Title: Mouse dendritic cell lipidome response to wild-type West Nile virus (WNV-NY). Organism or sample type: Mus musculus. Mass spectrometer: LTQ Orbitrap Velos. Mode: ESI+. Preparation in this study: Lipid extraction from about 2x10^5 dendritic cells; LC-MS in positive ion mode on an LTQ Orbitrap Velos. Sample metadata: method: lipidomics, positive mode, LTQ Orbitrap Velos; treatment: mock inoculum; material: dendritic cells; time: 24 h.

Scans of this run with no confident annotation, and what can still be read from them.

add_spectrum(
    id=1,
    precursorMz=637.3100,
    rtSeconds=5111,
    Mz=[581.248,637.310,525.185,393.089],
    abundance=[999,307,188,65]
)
Mass differences fit C4H8 to 581.248. Tentative formulas, best first: C33H49O10S+ 0.19. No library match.

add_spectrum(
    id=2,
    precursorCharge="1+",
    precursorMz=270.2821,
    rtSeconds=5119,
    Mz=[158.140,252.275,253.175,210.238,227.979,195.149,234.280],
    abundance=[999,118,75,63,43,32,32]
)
Tentative composition C17H36NO+. This scan alone may not settle the call. Some main peaks are unassigned, so the spectrum may be mixed.

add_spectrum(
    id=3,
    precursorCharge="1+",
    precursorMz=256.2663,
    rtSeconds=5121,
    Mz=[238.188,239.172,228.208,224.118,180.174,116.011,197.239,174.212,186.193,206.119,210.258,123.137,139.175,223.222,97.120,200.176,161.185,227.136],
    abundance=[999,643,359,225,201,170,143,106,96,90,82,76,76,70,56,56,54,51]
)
Tentative composition C16H34NO+. Possibly formed in the source. Some main peaks are unassigned, so the spectrum may be mixed.
